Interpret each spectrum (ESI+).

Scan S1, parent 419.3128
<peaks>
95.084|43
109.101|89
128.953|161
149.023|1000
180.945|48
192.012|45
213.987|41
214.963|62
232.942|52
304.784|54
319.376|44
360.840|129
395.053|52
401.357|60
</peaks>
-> Composition C26H43O4+; not identified further. A better scan would help confirm this. Retention time: 36.8 min.
Structure candidates for C26H42O4 [M+H]+, most likely first: Diisononyl phthalate, CC(C)CCCCCCOC(=O)c1ccccc1C(=O)OCCCCCCC(C)C, p=0.27; Dinonyl phthalate, CCCCCCCCCOC(=O)c1ccccc1C(=O)OCCCCCCCCC, p=0.05; Octyl decyl phthalate, CCCCCCCCCCOC(=O)c1ccccc1C(=O)OCCCCCCCC, p=0.05; 2-(2-methylheptadecan-9-yloxycarbonyl)benzoic acid, CCCCCCCCC(CCCCCCC(C)C)OC(=O)c1ccccc1C(=O)O, p=0.03; none of these, p=0.60
Peak assignments: 149.023 = C8H5O3+; 109.101 = C8H13+; 95.084 = C7H11+

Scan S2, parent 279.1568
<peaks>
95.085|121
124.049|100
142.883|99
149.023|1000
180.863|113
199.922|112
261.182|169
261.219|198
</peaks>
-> Likely formula C16H22O4 ([M+H]+, ion C16H23O4+). A better scan would help confirm this. Retention time: 39.2 min.
Structure candidates for C16H22O4 [M+H]+, most likely first: Dibutyl phthalate, CCCCOC(=O)c1ccccc1C(=O)OCCCC, p=0.30; Diisobutyl phthalate, CC(C)COC(=O)c1ccccc1C(=O)OCC(C)C, p=0.06; MEHP, CCCCC(CC)COC(=O)c1ccccc1C(=O)O, p=0.04; none of these, p=0.60
Peak assignments: 149.023 = C8H5O3+; 95.085 = C7H11+

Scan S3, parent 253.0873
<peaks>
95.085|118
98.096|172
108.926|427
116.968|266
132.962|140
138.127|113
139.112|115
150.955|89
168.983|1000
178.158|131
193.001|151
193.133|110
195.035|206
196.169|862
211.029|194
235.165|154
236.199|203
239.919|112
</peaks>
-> Fragments with one fitting formula: 139.112 C9H15O+, 95.085 C7H11+. No formula scored well. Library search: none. Retention time: 38.8 min.

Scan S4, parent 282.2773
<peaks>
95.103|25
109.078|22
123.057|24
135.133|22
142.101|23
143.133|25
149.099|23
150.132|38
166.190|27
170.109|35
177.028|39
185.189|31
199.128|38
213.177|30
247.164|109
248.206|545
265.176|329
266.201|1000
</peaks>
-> Best ion formula, uncertain: C18H36NO+. Much of the strong signal is not assigned to this ion. Retention time: 38.7 min.

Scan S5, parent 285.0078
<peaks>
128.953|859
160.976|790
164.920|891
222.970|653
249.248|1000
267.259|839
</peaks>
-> Reads as inorganic or metal-containing ion. Retention time: 37.8 min.

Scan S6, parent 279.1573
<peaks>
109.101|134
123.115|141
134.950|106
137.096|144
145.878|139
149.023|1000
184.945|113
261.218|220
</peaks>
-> Likely formula C16H22O4 ([M+H]+, ion C16H23O4+). Class: Benzene and substituted derivatives. A better scan would help confirm this. Retention time: 40.5 min.
Structure candidates for C16H22O4 [M+H]+, most likely first: Octyl hydrogen phthalate, CCCCCCCCOC(=O)c1ccccc1C(=O)O, p=0.23; Dibutyl phthalate, CCCCOC(=O)c1ccccc1C(=O)OCCCC, p=0.05; Diisobutyl phthalate, CC(C)COC(=O)c1ccccc1C(=O)OCC(C)C, p=0.05; none of these, p=0.67
Peak assignments: 149.023 = C8H5O3+; 137.096 = C9H13O+; 109.101 = C8H13+

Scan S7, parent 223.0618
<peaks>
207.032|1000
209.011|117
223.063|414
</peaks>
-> Reads as siloxane background ion. Retention time: 38.2 min.

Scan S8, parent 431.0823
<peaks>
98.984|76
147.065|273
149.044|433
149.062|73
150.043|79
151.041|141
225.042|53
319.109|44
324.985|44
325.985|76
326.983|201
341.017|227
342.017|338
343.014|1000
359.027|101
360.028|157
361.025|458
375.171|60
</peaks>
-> Reads as metal adduct ion. Retention time: 38.0 min.

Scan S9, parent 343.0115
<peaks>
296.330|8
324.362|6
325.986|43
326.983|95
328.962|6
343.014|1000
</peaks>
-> Mass differences fit NH3 to 325.986. Formula candidates: C16H9Cl2N4O+ (67% of fragment height). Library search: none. Retention time: 38.1 min.

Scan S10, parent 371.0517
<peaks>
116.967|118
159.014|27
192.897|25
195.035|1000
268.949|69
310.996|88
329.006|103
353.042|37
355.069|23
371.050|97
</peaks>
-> Reads as metal adduct ion. Retention time: 41.1 min.

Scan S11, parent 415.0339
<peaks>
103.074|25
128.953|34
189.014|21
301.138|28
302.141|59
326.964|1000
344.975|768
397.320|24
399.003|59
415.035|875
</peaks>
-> Reads as inorganic or metal-containing ion. Retention time: 38.1 min.

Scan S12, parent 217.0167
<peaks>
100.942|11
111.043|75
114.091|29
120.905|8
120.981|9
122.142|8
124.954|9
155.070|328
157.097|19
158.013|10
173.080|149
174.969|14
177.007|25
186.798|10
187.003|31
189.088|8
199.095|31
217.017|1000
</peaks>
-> No formula scored well. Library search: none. Retention time: 39.6 min.

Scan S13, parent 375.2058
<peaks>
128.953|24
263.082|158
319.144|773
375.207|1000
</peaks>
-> Mass differences fit C4H8 to 319.144. Formula candidates: C23H32ClO2+ (87% of fragment height). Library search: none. Retention time: 40.9 min.

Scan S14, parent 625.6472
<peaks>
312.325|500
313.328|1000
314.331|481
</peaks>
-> Best ion formula, uncertain: C40H83N2O2+. What was isolated is the M+2 isotope of that ion. Retention time: 39.1 min.

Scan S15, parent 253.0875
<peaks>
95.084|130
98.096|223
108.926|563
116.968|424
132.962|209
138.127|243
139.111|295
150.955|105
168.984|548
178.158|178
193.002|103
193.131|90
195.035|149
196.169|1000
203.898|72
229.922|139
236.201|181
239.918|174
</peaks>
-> Fragments with one fitting formula: 139.111 C9H15O+. No formula scored well. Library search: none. Retention time: 39.9 min.

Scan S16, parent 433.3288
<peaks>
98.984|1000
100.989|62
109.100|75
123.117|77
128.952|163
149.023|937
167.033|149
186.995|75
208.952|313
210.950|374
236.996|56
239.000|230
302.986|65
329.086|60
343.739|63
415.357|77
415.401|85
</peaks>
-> Best ion formula, uncertain: C27H45O4+. Retention time: 40.1 min.

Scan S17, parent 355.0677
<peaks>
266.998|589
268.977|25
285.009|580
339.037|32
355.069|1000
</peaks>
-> Reads as siloxane background ion. Retention time: 37.6 min.

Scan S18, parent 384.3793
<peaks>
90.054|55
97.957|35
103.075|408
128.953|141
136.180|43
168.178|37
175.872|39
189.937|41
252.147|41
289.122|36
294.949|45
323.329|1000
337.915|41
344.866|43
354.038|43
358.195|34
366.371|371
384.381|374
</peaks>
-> Best ion formula, uncertain: C24H50NO2+. A better scan would help confirm this. Retention time: 40.1 min.
Peak assignments: 384.381 = C24H50NO2+ precursor; 366.371 = C24H48NO+ (loss of H2O); 323.329 = C22H43O+ (loss of C2H7NO); 103.075 = C5H11O2+

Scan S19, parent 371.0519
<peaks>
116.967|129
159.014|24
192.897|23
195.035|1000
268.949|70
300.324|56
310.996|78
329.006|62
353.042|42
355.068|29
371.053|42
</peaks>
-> Reads as metal adduct ion. A better scan would help confirm this. Retention time: 40.1 min.

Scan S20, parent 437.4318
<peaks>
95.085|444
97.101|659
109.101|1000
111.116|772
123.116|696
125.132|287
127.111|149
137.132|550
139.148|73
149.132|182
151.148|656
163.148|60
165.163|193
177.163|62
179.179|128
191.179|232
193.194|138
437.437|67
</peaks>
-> Likely formula C29H56O2 ([M+H]+, ion C29H57O2+). Retention time: 38.3 min.
Peak assignments: 437.437 = C29H57O2+ precursor; 193.194 = C14H25+; 191.179 = C14H23+; 179.179 = C13H23+; 177.163 = C13H21+; 165.163 = C12H21+; 163.148 = C12H19+; 151.148 = C11H19+; 149.132 = C11H17+; 139.148 = C10H19+; 137.132 = C10H17+; 127.111 = C8H15O+; 125.132 = C9H17+; 123.116 = C9H15+; 111.116 = C8H15+; 109.101 = C8H13+; 97.101 = C7H13+; 95.085 = C7H11+

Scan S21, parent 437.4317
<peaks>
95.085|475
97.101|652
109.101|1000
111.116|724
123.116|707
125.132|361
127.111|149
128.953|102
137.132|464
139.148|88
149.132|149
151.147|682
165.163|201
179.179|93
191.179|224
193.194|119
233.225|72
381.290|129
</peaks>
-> Likely formula C29H56O2 ([M+H]+, ion C29H57O2+). Retention time: 40.0 min.
Peak assignments: 233.225 = C17H29+; 193.194 = C14H25+; 191.179 = C14H23+; 179.179 = C13H23+; 165.163 = C12H21+; 151.147 = C11H19+; 149.132 = C11H17+; 139.148 = C10H19+; 137.132 = C10H17+; 127.111 = C8H15O+; 125.132 = C9H17+; 123.116 = C9H15+; 111.116 = C8H15+; 109.101 = C8H13+; 97.101 = C7H13+; 95.085 = C7H11+

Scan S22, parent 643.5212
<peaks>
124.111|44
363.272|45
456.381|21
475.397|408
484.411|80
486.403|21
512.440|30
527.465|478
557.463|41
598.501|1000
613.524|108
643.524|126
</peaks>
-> Reads as inorganic or metal-containing ion. A better scan would help confirm this. Retention time: 36.7 min.

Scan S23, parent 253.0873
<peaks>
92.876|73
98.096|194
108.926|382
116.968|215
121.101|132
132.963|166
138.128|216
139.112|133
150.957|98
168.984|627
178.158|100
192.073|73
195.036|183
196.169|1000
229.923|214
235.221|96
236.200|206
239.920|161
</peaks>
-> Fragments with one fitting formula: 121.101 C9H13+. No formula scored well. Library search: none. Retention time: 41.0 min.

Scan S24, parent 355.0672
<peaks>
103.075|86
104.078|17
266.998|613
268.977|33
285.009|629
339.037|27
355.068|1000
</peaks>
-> Reads as siloxane background ion. Retention time: 38.6 min.

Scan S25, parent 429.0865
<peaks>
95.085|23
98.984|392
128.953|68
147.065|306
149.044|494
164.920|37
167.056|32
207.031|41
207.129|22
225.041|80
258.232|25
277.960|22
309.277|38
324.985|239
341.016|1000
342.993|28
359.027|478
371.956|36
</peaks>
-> Reads as siloxane background ion. Retention time: 39.2 min.

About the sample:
Sample origin: Homo sapiens
Mass spectrometer: LTQ Orbitrap Velos
Method: lipidomics, positive mode
Time: 0 hours
Treatment: MERS-CoV expressing RFP infection
Material: Calu-3 2B4 cells
Title: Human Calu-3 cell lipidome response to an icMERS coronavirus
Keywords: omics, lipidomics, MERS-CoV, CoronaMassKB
